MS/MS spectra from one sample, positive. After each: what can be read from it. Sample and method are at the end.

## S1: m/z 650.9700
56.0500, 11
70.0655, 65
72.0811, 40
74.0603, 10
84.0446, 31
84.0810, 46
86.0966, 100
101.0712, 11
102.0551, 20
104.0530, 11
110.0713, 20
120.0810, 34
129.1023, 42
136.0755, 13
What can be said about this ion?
Fragments with one fitting formula: 129.1023 C6H13N2O+, 120.0810 C8H10N+, 110.0713 C5H8N3+, 102.0551 C4H8NO2+, 101.0712 C4H9N2O+, 86.0966 C5H12N+, 84.0810 C5H10N+, 84.0446 C4H6NO+, 74.0603 C3H8NO+, 72.0811 C4H10N+, 70.0655 C4H8N+, 56.0500 C3H6N+. Possible markers: 120.0810 (phenylalanine immonium), 110.0713 (histidine immonium), 86.0966 (leucine or isoleucine immonium). Retention 4.0 min.

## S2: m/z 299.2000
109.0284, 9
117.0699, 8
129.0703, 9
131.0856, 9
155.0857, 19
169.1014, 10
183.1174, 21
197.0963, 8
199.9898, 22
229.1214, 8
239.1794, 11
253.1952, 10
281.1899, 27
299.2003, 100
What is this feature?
[M+H-H2O]+ of C20H28O3; probably 15-deoxy-PGJ2, CCCCCC=CC=C1C(=O)C=CC1CC=CCCCC(=O)O or a near isomer. Estimated probability 0.83. Retention 4.0 min.
Peak assignments: 109.0284 = C6H5O2+; 117.0699 = C9H9+; 129.0703 = C10H9+; 131.0856 = C10H11+; 155.0857 = C12H11+; 169.1014 = C13H13+; 183.1174 = C14H15+; 197.0963 = C14H13O+; 239.1794 = C18H23+; 253.1952 = C19H25+; 281.1899 = C20H25O+; 299.2003 = C20H27O2+ (precursor)
Ranked candidates for C20H28O3 [M+H-H2O]+: 15-deoxy-PGJ2, CCCCCC=CC=C1C(=O)C=CC1CC=CCCCC(=O)O 0.48; something else 0.52

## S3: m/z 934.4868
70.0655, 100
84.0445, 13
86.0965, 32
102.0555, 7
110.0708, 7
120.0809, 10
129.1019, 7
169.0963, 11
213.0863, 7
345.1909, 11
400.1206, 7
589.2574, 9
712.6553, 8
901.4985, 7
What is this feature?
Fragments with one fitting formula: 120.0809 C8H10N+, 110.0708 C5H8N3+, 102.0555 C4H8NO2+, 86.0965 C5H12N+, 84.0445 C4H6NO+, 70.0655 C4H8N+. Possible markers: 86.0965 (leucine or isoleucine immonium), 70.0655 (proline immonium). Retention 3.1 min.

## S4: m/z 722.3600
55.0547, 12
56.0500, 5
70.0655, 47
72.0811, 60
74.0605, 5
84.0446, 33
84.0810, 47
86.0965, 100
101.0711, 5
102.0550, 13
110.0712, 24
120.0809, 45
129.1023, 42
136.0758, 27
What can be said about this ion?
Fragments with one fitting formula: 136.0758 C8H10NO+, 129.1023 C6H13N2O+, 120.0809 C8H10N+, 110.0712 C5H8N3+, 102.0550 C4H8NO2+, 86.0965 C5H12N+, 84.0810 C5H10N+, 84.0446 C4H6NO+, 72.0811 C4H10N+, 70.0655 C4H8N+, 56.0500 C3H6N+, 55.0547 C4H7+. Possible markers: 136.0758 (tyrosine immonium), 120.0809 (phenylalanine immonium), 110.0712 (histidine immonium). Retention 4.4 min.

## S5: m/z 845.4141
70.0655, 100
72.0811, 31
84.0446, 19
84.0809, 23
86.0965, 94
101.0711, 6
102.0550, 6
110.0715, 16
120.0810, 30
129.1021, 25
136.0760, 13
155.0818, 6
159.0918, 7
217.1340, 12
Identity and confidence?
Tentative composition C41H58N8NaO10+. Another ion of the same compound would help confirm this. Estimated probability 0.71. Retention 3.7 min.
Peak assignments: 70.0655 = C4H8N+; 72.0811 = C4H10N+; 84.0446 = C4H6NO+; 84.0809 = C5H10N+; 86.0965 = C5H12N+; 101.0711 = C4H9N2O+; 102.0550 = C4H8NO2+; 110.0715 = C5H8N3+; 120.0810 = C8H10N+; 129.1021 = C6H13N2O+; 136.0760 = C8H10NO+; 155.0818 = C7H11N2O2+; 159.0918 = C10H11N2+; 217.1340 = C13H17N2O+

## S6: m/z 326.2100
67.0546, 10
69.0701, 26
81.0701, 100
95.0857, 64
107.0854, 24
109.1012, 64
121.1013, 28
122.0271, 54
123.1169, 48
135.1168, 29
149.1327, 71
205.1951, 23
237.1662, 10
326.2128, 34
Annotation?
Candidate ion formulas, none certain: C21H28NO2+ (84% of fragment height). Fragments with one fitting formula: 149.1327 C11H17+, 135.1168 C10H15+, 123.1169 C9H15+, 121.1013 C9H13+, 109.1012 C8H13+, 107.0854 C8H11+, 95.0857 C7H11+, 81.0701 C6H9+, 69.0701 C5H9+, 67.0546 C5H7+. Retention 5.2 min.

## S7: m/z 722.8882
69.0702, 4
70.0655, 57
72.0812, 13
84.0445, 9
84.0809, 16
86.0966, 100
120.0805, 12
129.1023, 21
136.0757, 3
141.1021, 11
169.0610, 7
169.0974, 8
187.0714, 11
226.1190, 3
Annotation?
Fragments with one fitting formula: 169.0974 C8H13N2O2+, 169.0610 C7H9N2O3+, 129.1023 C6H13N2O+, 120.0805 C8H10N+, 86.0966 C5H12N+, 84.0809 C5H10N+, 84.0445 C4H6NO+, 72.0812 C4H10N+, 70.0655 C4H8N+. Possible markers: 86.0966 (leucine or isoleucine immonium), 84.0809 (lysine or pipecolate immonium), 70.0655 (proline immonium). Retention 4.2 min.

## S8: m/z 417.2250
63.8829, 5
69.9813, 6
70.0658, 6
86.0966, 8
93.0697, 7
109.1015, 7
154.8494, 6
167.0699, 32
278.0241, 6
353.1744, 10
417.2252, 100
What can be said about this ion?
Fragments with one fitting formula: 109.1015 C8H13+, 93.0697 C7H9+, 86.0966 C5H12N+, 70.0658 C4H8N+. Possible markers: 86.0966 (leucine or isoleucine immonium), 70.0658 (proline immonium). Retention 4.4 min.

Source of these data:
Organism or sample type: Mus musculus
MS platform: Q Exactive
This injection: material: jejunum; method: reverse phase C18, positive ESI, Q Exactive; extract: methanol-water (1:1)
Title: ABX 3D Mouse Plates 1-16
